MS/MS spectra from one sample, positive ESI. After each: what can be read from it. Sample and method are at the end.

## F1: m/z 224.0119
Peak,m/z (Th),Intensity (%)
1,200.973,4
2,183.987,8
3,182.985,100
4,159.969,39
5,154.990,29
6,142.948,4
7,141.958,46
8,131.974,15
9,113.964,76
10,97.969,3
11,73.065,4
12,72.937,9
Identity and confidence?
Reads as inorganic or metal-containing ion. tR 4.7 min.

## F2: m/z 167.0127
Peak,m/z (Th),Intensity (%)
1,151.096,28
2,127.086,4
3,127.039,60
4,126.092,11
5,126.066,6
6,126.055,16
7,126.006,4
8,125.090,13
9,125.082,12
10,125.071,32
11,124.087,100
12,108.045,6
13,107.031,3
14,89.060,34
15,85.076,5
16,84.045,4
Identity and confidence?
Likely iron adduct ion: FeC5H12ONa+. A better scan would help confirm this. tR 4.3 min.

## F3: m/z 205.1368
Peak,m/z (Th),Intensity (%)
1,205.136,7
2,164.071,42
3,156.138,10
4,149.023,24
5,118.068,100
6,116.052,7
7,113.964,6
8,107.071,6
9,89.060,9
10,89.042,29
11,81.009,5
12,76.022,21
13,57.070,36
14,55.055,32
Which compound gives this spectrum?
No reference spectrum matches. Formula: undetermined. Fragments with one fitting formula: 156.138 C9H18NO+, 57.070 C4H9+, 55.055 C4H7+. tR 4.3 min.

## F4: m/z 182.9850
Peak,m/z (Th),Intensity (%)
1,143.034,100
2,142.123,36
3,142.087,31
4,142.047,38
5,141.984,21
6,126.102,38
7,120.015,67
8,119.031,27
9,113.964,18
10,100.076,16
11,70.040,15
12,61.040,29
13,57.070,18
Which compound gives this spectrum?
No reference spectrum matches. Formula: undetermined. tR 4.5 min.

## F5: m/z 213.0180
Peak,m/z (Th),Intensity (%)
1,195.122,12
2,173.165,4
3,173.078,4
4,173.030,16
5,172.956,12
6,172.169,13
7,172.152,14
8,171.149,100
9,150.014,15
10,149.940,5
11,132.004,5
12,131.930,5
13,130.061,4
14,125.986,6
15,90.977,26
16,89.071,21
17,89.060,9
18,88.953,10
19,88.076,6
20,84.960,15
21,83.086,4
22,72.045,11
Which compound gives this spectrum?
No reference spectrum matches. Formula: undetermined. Fragments with one fitting formula: 89.071 C3H9N2O+, 89.060 C4H9O2+, 72.045 C3H6NO+. tR 4.4 min.

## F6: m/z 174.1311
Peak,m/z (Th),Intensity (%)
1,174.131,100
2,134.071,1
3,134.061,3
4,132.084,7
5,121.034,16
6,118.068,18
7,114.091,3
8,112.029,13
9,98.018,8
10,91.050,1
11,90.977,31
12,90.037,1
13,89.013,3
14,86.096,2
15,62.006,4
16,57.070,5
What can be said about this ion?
Best ion formula, uncertain: C9H20NS+. The call may need more than this one scan. tR 4.7 min.

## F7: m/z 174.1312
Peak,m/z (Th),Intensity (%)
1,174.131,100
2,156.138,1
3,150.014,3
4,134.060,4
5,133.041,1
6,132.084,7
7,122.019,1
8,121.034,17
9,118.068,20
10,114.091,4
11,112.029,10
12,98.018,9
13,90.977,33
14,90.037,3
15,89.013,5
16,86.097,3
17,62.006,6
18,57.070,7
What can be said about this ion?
Best ion formula, uncertain: C9H20NS+. The call may need more than this one scan. tR 4.5 min.

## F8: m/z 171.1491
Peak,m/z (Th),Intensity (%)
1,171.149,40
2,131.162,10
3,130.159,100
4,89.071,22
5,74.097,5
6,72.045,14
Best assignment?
Best ion formula, uncertain: C9H19N2O+. The call may need more than this one scan. Some main peaks are unassigned, so the spectrum may be mixed. tR 4.5 min.

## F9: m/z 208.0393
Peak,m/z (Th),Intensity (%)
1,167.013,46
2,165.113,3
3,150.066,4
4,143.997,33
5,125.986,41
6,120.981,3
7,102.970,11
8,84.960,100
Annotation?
Likely calcium adduct ion: CaC7H10N3O2+. tR 4.6 min.

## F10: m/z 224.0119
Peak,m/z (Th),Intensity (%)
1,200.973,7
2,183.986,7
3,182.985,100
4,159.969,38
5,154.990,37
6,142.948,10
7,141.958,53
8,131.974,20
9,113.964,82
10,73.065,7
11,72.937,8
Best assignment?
Reads as inorganic or metal-containing ion. tR 4.5 min.

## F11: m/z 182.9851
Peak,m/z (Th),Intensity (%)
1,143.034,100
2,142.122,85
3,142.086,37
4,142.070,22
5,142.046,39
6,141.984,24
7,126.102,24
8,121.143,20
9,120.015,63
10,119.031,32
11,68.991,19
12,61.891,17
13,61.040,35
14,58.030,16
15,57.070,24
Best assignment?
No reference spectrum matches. Formula: undetermined. tR 4.6 min.

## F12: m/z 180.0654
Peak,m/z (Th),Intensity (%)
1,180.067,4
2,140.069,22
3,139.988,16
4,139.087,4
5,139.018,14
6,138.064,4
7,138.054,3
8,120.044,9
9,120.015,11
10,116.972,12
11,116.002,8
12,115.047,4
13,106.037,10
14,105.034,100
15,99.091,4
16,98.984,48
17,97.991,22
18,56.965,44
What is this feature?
The ion is C9H10NO3+. Some main peaks are unassigned, so the spectrum may be mixed. tR 4.7 min.

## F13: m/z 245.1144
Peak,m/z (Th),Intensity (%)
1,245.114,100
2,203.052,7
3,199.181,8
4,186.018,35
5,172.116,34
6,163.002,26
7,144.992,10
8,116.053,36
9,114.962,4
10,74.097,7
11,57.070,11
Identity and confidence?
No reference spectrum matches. Formula: undetermined. Fragments with one fitting formula: 74.097 C4H12N+, 57.070 C4H9+. tR 4.5 min.

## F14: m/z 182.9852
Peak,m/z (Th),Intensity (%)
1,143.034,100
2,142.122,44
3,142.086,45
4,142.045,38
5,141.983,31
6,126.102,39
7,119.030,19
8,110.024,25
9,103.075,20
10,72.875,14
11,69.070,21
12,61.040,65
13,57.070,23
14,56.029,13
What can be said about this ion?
Reads as inorganic or metal-containing ion. A better scan would help confirm this. tR 4.3 min.

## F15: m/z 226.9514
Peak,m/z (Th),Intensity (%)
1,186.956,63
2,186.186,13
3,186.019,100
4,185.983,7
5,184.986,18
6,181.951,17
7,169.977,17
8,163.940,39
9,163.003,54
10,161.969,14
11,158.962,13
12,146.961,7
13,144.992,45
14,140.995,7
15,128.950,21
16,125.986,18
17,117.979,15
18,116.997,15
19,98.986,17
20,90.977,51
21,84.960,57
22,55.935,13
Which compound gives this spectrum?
Reads as inorganic or metal-containing ion. tR 4.6 min.

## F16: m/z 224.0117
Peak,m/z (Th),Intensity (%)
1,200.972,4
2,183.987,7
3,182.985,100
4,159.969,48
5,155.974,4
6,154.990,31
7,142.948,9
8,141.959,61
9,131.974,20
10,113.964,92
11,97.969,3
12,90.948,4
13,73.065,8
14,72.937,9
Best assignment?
Reads as inorganic or metal-containing ion. tR 4.4 min.

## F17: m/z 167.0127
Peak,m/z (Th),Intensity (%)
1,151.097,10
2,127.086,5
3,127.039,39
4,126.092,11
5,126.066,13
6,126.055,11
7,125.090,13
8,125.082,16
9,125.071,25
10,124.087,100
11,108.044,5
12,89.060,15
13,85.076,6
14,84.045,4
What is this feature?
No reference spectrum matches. Formula: undetermined. tR 4.6 min.

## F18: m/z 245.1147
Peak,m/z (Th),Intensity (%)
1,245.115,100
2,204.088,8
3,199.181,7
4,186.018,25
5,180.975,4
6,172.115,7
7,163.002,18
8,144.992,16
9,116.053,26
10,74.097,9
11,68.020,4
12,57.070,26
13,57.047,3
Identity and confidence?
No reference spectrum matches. Formula: undetermined. Fragments with one fitting formula: 74.097 C4H12N+, 57.070 C4H9+. tR 4.4 min.

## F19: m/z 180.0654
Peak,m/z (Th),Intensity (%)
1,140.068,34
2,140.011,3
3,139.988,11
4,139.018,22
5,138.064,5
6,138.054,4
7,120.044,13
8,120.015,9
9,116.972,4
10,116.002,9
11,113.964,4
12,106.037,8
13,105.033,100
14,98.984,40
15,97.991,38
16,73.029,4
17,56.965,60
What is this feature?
Likely Hippuric acid, O=C(O)CNC(=O)c1ccccc1 (C9H9NO3, [M+H]+). Some main peaks are unassigned, so the spectrum may be mixed. tR 4.6 min.

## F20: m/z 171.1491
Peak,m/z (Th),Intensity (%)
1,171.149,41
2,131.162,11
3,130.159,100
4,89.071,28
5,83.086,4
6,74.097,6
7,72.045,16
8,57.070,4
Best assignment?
Best ion formula, uncertain: C9H19N2O+. The call may need more than this one scan. Some main peaks are unassigned, so the spectrum may be mixed. tR 4.7 min.

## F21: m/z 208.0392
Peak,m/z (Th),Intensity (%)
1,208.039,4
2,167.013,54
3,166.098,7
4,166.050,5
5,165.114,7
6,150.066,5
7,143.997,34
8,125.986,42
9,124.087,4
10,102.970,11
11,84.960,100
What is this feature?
Likely calcium adduct ion: CaC7H10N3O2+. tR 4.7 min.

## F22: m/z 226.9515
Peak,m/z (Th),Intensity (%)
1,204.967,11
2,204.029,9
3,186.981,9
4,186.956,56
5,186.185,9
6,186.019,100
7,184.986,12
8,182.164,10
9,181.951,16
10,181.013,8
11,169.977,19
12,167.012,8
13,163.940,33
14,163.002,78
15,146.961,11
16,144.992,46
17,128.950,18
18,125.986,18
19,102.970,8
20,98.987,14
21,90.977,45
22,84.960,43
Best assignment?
Reads as inorganic or metal-containing ion. tR 4.3 min.

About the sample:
Instrument: Q Exactive
Run type: blank
Method: C18 RP-UHPLC, Q Exactive, positive mode
